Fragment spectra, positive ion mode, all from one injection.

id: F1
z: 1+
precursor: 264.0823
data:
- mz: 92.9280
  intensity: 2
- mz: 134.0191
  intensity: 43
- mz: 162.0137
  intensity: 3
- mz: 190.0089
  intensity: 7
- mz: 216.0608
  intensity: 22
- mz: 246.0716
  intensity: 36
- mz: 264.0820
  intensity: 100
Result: Mass differences fit H2O to 246.0716. Ranked ion formulas (unconfirmed): C10H19NO3PS+ 0.16. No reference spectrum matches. Retention 1.4 min.

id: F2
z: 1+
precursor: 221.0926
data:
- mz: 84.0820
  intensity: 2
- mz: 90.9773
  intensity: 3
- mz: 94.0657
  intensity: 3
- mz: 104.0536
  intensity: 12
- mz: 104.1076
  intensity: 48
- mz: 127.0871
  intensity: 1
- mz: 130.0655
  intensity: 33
  assignment: "C9H8N+ (C2H5NO3 lost)"
- mz: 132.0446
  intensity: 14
  assignment: "C8H6NO+ (C3H7NO2 lost)"
- mz: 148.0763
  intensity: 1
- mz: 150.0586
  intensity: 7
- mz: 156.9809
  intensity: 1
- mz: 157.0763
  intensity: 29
  assignment: "C10H9N2+ (CH2O2 + H2O lost)"
- mz: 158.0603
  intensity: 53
  assignment: "C10H8NO+ (CH5NO2 lost)"
- mz: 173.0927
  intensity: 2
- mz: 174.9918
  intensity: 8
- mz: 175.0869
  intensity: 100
  assignment: "C10H11N2O+ (CH2O2 lost)"
- mz: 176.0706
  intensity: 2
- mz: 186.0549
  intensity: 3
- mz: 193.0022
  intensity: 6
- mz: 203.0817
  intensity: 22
  assignment: "C11H11N2O2+ (H2O lost)"
- mz: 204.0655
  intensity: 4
  assignment: "C11H10NO3+ (NH3 lost)"
- mz: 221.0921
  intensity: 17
  assignment: "precursor"
Result: [M+H]+ of C11H12N2O3; best candidate, uncertain: Oxindolylalanine, NC(CC1C(=O)Nc2ccccc21)C(=O)O. Retention 0.6 min.
Structure candidates for C11H12N2O3 [M+H]+, most likely first: Oxindolylalanine, NC(CC1C(=O)Nc2ccccc21)C(=O)O (61%); O=C(O)C1CC2c3ccccc3NOC2N1 (4%); 2-(3-amino-2-oxo-3,4-dihydro-1H-quinolin-4-yl)acetic acid, NC1C(=O)Nc2ccccc2C1CC(=O)O (4%); O=C(O)C1CC2(O)c3ccccc3NC2N1 (3%); something else (28%)

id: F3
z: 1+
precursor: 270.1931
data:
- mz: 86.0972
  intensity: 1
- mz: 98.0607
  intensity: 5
  assignment: "C5H8NO+"
- mz: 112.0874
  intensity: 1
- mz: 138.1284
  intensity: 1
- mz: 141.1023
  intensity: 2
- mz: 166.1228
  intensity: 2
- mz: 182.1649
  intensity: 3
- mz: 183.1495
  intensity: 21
  assignment: "C10H19N2O+ (C2H5N3O lost)"
- mz: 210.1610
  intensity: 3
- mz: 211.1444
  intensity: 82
  assignment: "C11H19N2O2+ (CH5N3 lost)"
- mz: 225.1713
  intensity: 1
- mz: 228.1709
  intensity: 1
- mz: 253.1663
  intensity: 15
  assignment: "C12H21N4O2+ (NH3 lost)"
- mz: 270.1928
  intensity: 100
  assignment: "precursor"
Result: [M+H]+ of C12H23N5O2; a weak lead is cyclo(L-Leu-Arg), CC(C)CC1NC(=O)C(CCCNC(=N)N)NC1=O or something close to it. Class: Carboxylic acids and derivatives. Retention 2.4 min.
Structure candidates for C12H23N5O2 [M+H]+, most likely first: cyclo(L-Leu-Arg), CC(C)CC1NC(=O)C(CCCNC(=N)N)NC1=O (36%); CCC(C)C1NC(=O)C(CCCNC(=N)N)NC1=O (in silico) (8%); something else (56%)

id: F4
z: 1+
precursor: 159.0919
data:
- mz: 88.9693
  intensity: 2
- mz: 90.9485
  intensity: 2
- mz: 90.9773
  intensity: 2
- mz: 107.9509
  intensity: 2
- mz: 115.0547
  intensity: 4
  assignment: "C9H7+ (CH4N2 lost)"
- mz: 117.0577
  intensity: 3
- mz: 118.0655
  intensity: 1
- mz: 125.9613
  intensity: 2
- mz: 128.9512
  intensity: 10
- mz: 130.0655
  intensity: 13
  assignment: "C9H8N+ (CH3N lost)"
- mz: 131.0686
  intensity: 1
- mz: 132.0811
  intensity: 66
  assignment: "C9H10N+ (HCN lost)"
- mz: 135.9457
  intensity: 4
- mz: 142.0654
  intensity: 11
  assignment: "C10H8N+ (NH3 lost)"
- mz: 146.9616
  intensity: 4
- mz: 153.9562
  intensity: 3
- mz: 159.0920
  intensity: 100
  assignment: "precursor"
Result: C10H11N2+; most likely C10H10N2 as [M+H]+. No structure assigned. Retention 2.4 min.
Structure candidates for C10H10N2 [M+H]+, most likely first: 1,2,3,4-tetrahydropyrrolo[2,3-b]indole, c1ccc2c3c([nH]c2c1)NCC3 (15%); something else (85%)

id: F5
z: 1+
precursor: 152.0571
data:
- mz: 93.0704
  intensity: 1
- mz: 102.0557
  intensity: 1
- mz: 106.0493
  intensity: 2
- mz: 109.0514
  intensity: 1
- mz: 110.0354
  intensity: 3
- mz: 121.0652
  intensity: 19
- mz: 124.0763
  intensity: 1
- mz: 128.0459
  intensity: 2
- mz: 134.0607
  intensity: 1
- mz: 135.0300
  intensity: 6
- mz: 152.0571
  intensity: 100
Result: The ion is C5H6N5O+. Retention 0.8 min.

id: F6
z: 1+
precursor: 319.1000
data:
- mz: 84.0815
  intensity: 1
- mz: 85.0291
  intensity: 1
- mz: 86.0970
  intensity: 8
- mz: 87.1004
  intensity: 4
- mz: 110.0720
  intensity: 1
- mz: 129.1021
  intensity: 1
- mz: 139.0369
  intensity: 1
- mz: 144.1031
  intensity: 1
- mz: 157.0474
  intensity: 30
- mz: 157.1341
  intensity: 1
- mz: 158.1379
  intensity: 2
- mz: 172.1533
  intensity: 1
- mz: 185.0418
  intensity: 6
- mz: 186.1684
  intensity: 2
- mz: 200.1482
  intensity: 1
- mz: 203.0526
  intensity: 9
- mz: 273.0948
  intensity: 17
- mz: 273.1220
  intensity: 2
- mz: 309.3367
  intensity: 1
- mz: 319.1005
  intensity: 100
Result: Mass differences fit CH2O2 to 273.0948, C6H10O5 to 157.0474. Low-mass fragments fit 86.0970 C5H12N+. Possible markers: 86.0970 (leucine or isoleucine immonium). No confident formula. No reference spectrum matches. Retention 0.9 min.

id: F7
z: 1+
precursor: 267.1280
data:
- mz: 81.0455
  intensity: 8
  assignment: "C4H5N2+"
- mz: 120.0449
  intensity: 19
  assignment: "C7H6NO+"
- mz: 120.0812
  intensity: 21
  assignment: "C8H10N+"
- mz: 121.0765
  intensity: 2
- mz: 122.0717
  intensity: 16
  assignment: "C6H8N3+"
- mz: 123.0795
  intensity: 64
  assignment: "C6H9N3+•"
- mz: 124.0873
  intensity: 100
  assignment: "C6H10N3+"
- mz: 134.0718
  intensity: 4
  assignment: "C7H8N3+"
- mz: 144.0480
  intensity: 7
  assignment: "C6H10NOS+"
- mz: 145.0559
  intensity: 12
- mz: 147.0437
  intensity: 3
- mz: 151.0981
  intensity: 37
  assignment: "C7H11N4+"
- mz: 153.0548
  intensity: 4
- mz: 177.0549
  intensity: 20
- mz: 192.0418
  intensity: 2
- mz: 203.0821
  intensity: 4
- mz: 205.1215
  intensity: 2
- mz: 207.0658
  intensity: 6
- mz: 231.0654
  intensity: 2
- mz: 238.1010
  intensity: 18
  assignment: "C11H16N3OS+ (CH3N lost)"
- mz: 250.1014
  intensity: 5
  assignment: "C12H16N3OS+ (NH3 lost)"
- mz: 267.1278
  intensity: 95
  assignment: "precursor"
Result: Best ion formula, uncertain: C12H19N4OS+. Retention 1.0 min.

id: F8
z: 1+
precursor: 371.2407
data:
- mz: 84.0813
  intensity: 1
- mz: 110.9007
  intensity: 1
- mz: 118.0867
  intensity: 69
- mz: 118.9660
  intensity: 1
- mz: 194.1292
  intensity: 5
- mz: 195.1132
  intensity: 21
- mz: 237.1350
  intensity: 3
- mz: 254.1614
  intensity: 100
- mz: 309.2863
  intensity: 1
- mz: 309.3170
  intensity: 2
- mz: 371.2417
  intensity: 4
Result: Low-mass fragments fit 118.0867 C5H12NO2+. No confident formula. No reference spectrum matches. Retention 0.9 min.

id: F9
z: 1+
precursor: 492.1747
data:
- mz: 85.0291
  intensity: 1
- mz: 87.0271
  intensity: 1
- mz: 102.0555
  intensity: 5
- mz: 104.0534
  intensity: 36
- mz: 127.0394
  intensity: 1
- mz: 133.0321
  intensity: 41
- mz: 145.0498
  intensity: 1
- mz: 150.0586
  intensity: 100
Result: Ranked ion formulas (unconfirmed): C17H34NO13S+ 0.14. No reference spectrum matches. Retention 0.5 min.

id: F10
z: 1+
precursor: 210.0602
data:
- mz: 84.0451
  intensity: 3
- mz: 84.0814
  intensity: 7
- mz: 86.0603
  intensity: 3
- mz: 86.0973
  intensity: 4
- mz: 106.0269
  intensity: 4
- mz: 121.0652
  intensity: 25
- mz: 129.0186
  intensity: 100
  assignment: "C5H5O4+ (CH7NO3 lost)"
- mz: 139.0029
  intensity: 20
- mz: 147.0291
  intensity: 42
  assignment: "C5H7O5+ (CH5NO2 lost)"
- mz: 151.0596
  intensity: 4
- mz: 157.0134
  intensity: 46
  assignment: "C6H5O5+ (2 H2O + NH3 lost)"
- mz: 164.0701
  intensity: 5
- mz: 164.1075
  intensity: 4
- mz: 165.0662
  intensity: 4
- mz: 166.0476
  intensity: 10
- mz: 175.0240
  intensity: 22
  assignment: "C6H7O6+ (H2O + NH3 lost)"
- mz: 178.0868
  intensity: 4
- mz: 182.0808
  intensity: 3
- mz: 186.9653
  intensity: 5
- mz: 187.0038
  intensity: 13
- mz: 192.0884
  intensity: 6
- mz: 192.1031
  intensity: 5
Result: [M+NH4]+ of C6H8O7, probably Citric acid, O=C(O)CC(O)(CC(=O)O)C(=O)O. Class: Carboxylic acids and derivatives. Retention 0.6 min.
Structure candidates for C6H8O7 [M+NH4]+, most likely first: Citric acid, O=C(O)CC(O)(CC(=O)O)C(=O)O (89%); something else (11%)

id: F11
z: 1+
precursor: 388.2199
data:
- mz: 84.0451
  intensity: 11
  assignment: "C4H6NO+"
- mz: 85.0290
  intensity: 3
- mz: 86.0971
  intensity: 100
  assignment: "C5H12N+"
- mz: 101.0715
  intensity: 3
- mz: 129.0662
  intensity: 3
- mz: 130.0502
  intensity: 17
  assignment: "C5H8NO3+"
- mz: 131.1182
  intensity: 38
  assignment: "C6H15N2O+"
- mz: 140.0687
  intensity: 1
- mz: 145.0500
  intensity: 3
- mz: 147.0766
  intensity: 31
  assignment: "C5H11N2O3+"
- mz: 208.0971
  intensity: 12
  assignment: "C11H14NO3+"
- mz: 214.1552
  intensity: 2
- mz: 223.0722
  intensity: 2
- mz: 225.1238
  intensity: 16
  assignment: "C11H17N2O3+"
- mz: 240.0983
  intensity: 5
  assignment: "C10H14N3O4+"
- mz: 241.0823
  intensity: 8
  assignment: "C10H13N2O5+"
- mz: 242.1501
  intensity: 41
  assignment: "C11H20N3O3+"
- mz: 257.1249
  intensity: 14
  assignment: "C10H17N4O4+"
- mz: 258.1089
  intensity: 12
  assignment: "C10H16N3O5+"
- mz: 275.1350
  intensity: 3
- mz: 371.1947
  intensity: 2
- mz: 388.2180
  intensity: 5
  assignment: "precursor"
Result: [M+H]+ of C16H29N5O6; a weak lead is Leu-Gln-Gln, CC(C)CC(N)C(=O)NC(CCC(N)=O)C(=O)NC(CCC(N)=O)C(=O)O or something close to it. Class: Polypeptides. Retention 0.7 min.
Structure candidates for C16H29N5O6 [M+H]+, most likely first: Leu-Gln-Gln, CC(C)CC(N)C(=O)NC(CCC(N)=O)C(=O)NC(CCC(N)=O)C(=O)O (18%); something else (82%)

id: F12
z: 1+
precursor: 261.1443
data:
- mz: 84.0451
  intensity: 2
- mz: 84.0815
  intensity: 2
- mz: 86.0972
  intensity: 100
  assignment: "C5H12N+"
- mz: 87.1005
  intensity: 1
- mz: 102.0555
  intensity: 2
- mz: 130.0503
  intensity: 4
  assignment: "C5H8NO3+"
- mz: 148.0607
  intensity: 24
  assignment: "C5H10NO4+"
- mz: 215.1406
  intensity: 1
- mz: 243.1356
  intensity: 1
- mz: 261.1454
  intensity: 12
  assignment: "precursor"
Result: Likely Leu-Glu, CC(C)CC(N)C(=O)NC(CCC(=O)O)C(=O)O or a close isomer (C11H20N2O5, [M+H]+). Class: Carboxylic acids and derivatives. Retention 0.7 min.
Structure candidates for C11H20N2O5 [M+H]+, most likely first: Leu-Glu, CC(C)CC(N)C(=O)NC(CCC(=O)O)C(=O)O (88%); something else (12%)

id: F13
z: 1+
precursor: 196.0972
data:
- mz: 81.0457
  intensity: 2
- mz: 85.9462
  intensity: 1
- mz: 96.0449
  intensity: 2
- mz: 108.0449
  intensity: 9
  assignment: "C6H6NO+ (C4H8O2 lost)"
- mz: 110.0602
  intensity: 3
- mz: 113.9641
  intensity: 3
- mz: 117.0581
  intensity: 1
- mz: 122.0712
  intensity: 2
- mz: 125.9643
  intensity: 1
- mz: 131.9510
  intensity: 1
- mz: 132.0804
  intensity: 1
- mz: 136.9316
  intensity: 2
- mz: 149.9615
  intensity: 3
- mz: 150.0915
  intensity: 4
  assignment: "C9H12NO+ (CH2O2 lost)"
- mz: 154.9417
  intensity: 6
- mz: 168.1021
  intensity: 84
  assignment: "C9H14NO2+ (CO lost)"
- mz: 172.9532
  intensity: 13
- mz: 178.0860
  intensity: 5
  assignment: "C10H12NO2+ (H2O lost)"
- mz: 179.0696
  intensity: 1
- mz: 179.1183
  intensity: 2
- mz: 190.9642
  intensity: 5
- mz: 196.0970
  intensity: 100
  assignment: "precursor"
Result: Best ion formula, uncertain: C10H14NO3+. This spectrum alone may not be enough to confirm it. Retention 0.9 min.
Structure candidates for C10H13NO3 [M+H]+, most likely first: 5-(1-hydroxybutyl)pyridine-2-carboxylic acid, CCCC(O)c1ccc(C(=O)O)nc1 (11%); 5-(2-hydroxybutyl)pyridine-2-carboxylic acid, CCC(O)Cc1ccc(C(=O)O)nc1 (5%); something else (84%)

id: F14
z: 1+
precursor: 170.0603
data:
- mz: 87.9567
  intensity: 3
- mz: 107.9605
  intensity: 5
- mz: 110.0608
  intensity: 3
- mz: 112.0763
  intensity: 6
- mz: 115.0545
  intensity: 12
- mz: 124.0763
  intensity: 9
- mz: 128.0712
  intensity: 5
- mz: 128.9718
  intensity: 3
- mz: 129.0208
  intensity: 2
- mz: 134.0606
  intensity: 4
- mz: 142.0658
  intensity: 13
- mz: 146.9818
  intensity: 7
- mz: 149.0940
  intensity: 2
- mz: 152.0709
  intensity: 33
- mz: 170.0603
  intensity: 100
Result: The ion is C11H8NO+. This scan alone may not settle the call. Retention 2.2 min.

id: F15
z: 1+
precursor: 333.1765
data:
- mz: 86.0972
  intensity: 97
  assignment: "C5H12N+"
- mz: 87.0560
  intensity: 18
  assignment: "C3H7N2O+"
- mz: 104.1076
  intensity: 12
  assignment: "C5H14NO+"
- mz: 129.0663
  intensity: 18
  assignment: "C5H9N2O2+"
- mz: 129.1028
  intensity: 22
  assignment: "C6H13N2O+"
- mz: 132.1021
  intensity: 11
  assignment: "C6H14NO2+"
- mz: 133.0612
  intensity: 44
  assignment: "C4H9N2O3+"
- mz: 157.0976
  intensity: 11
  assignment: "C7H13N2O2+"
- mz: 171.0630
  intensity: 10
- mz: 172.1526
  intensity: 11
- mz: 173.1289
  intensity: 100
  assignment: "C8H17N2O2+"
- mz: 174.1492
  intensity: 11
  assignment: "C9H20NO2+"
- mz: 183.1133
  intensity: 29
  assignment: "C9H15N2O2+"
- mz: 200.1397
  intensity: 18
  assignment: "C9H18N3O2+"
- mz: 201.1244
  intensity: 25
  assignment: "C9H17N2O3+"
- mz: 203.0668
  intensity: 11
  assignment: "C7H11N2O5+"
- mz: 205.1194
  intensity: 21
  assignment: "C8H17N2O4+"
- mz: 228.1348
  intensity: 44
  assignment: "C10H18N3O3+"
- mz: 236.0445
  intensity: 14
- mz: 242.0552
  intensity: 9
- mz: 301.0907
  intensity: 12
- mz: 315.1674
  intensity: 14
  assignment: "C13H23N4O5+ (H2O lost)"
Result: Best ion formula, uncertain: C13H25N4O6+. Retention 0.7 min.
Structure candidates for C13H24N4O6 [M+H]+, most likely first: Ile-Asn-Ser, CCC(C)C(N)C(=O)NC(CC(N)=O)C(=O)NC(CO)C(=O)O (4%); Ser-Leu-Asn, CC(C)CC(NC(=O)C(N)CO)C(=O)NC(CC(N)=O)C(=O)O (4%); Ser-Ile-Asn, CCC(C)C(NC(=O)C(N)CO)C(=O)NC(CC(N)=O)C(=O)O (4%); something else (88%)

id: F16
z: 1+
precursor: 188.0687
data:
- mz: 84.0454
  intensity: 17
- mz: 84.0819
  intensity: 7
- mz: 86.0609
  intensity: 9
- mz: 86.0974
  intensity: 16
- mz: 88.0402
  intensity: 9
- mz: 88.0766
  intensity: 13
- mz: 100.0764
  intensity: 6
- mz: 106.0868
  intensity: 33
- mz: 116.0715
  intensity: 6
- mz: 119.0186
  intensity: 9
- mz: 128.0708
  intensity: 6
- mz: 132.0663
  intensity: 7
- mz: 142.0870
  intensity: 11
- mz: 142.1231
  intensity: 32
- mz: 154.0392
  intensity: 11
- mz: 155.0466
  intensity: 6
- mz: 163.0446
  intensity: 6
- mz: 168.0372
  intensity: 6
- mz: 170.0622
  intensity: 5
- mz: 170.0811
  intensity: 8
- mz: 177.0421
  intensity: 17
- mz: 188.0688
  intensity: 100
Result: Low-mass fragments fit 132.0663 C5H10NO3+, 116.0715 C5H10NO2+, 106.0868 C4H12NO2+, 100.0764 C5H10NO+, 88.0766 C4H10NO+, 88.0402 C3H6NO2+, 86.0609 C4H8NO+, 84.0454 C4H6NO+. Possible markers: 84.0454 (glutamate or glutamine fragment). No confident formula. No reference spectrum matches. Retention 0.9 min.

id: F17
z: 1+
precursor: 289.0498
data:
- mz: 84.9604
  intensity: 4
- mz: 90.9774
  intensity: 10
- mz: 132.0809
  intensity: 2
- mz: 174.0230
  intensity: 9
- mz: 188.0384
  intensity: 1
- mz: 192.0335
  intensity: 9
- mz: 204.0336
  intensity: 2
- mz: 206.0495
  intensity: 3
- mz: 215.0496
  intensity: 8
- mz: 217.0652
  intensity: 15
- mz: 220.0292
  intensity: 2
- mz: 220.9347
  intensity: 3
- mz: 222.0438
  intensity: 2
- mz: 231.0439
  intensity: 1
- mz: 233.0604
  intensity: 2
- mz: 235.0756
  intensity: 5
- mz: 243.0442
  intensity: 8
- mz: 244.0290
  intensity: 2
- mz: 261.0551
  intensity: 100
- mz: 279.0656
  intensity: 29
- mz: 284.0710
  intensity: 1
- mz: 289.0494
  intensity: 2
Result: Mass differences fit CO to 261.0551. Ranked ion formulas (unconfirmed): C10H13N2O6S+ 0.54. If right, neutral C10H12N2O6S, [M+H]+. Assuming C10H13N2O6S+: fragment formulas: 261.0551 C9H13N2O5S+, 243.0442 C9H11N2O4S+, 217.0652 C8H13N2O3S+, 215.0496 C8H11N2O3S+, 192.0335 C6H10NO4S+, 174.0230 C6H8NO3S+. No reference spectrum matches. Retention 2.3 min.

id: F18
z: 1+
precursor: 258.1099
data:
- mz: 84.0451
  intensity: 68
  assignment: "C4H6NO+"
- mz: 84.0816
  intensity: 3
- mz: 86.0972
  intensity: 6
  assignment: "C5H12N+"
- mz: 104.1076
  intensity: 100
  assignment: "C5H14NO+"
- mz: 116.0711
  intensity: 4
  assignment: "C5H10NO2+"
- mz: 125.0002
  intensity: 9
  assignment: "C2H6O4P+"
- mz: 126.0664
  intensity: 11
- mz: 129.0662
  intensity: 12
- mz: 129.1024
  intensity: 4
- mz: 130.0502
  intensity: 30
  assignment: "C5H8NO3+"
- mz: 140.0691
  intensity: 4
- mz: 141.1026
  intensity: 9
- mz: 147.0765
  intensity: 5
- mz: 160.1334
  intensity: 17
  assignment: "C8H18NO2+ (H3PO4 lost)"
- mz: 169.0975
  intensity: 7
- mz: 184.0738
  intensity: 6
  assignment: "C5H15NO4P+ (C3H6O2 lost)"
- mz: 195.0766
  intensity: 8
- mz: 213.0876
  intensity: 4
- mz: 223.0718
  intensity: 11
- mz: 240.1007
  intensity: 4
  assignment: "C8H19NO5P+ (H2O lost)"
- mz: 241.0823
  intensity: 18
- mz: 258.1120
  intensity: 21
  assignment: "precursor"
Result: Best ion formula, uncertain: C8H21NO6P+. Retention 0.6 min.

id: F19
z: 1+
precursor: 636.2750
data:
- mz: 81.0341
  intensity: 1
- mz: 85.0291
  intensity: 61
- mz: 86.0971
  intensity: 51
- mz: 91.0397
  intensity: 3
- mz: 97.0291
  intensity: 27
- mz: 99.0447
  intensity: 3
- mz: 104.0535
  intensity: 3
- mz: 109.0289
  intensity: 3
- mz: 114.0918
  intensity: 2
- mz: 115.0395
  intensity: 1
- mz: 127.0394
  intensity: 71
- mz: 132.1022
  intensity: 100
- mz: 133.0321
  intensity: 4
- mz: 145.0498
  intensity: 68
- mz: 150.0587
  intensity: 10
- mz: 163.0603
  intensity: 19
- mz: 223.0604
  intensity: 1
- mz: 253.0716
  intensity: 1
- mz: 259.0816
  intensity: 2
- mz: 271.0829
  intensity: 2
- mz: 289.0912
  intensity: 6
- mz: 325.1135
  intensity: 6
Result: Low-mass fragments fit 132.1022 C6H14NO2+, 127.0394 C6H7O3+, 97.0291 C5H5O2+, 86.0971 C5H12N+, 85.0291 C4H5O2+. Possible markers: 86.0971 (leucine or isoleucine immonium). Ranked ion formulas (unconfirmed): C34H42N3O7S+ 0.08. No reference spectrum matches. Retention 0.6 min.

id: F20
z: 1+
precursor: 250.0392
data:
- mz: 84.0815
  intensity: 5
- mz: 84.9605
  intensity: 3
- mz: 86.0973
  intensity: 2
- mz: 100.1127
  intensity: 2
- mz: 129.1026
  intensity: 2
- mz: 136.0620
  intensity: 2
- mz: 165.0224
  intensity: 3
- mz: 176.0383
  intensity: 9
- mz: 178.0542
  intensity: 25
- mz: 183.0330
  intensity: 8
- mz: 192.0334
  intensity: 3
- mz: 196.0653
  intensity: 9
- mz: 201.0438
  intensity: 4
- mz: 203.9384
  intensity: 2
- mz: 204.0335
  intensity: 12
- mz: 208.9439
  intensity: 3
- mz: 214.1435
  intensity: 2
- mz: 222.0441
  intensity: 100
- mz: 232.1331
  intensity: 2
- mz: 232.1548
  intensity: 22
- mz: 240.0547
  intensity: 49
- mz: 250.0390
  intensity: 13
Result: Probably not a sample metabolite as such: calcium adduct ion, CaC10H12NO4+. Retention 1.0 min.

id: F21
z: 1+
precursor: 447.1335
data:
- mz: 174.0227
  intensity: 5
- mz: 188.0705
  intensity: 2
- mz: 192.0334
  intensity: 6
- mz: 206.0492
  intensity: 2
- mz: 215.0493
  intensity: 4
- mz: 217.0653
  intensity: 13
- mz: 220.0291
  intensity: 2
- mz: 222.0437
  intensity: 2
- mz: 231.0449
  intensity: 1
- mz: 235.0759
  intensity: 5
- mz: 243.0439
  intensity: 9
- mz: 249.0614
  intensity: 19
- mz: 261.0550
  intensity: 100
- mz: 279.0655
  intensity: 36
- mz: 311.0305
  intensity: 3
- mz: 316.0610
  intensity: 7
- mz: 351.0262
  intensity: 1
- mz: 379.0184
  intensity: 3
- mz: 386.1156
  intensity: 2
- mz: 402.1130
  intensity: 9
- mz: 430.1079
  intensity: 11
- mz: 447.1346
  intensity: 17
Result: Mass differences fit NH3 to 430.1079. Ranked ion formulas (unconfirmed): C20H23N4O6S+ 0.67; C23H22F3N2O2S+ 0.33. Assuming C20H23N4O6S+: main product ions: 430.1079 C20H20N3O6S+, 402.1130 C19H20N3O5S+, 192.0334 C6H10NO4S+, 174.0227 C6H8NO3S+. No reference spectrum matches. Retention 2.4 min.

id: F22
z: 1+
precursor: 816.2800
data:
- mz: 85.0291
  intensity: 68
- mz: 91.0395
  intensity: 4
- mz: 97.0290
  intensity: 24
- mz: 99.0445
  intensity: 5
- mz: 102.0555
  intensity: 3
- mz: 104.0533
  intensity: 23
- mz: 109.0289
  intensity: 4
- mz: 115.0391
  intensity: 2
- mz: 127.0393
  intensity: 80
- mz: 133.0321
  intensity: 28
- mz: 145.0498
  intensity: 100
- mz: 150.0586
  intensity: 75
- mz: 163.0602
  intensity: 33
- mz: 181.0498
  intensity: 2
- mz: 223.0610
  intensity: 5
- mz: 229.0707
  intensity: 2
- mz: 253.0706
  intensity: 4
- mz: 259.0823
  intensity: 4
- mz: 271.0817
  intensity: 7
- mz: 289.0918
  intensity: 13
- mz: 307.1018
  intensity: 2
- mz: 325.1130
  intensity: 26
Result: Low-mass fragments fit 127.0393 C6H7O3+, 97.0290 C5H5O2+, 85.0291 C4H5O2+. No confident formula. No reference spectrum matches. Retention 0.5 min.

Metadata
Species: Mus musculus
MS platform: Q Exactive
Material: feces
Method: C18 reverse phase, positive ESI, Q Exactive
Extract: methanol-water (4:1)
Health: healthy
Data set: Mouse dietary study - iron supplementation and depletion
Tags: Dietary study, iron, metals
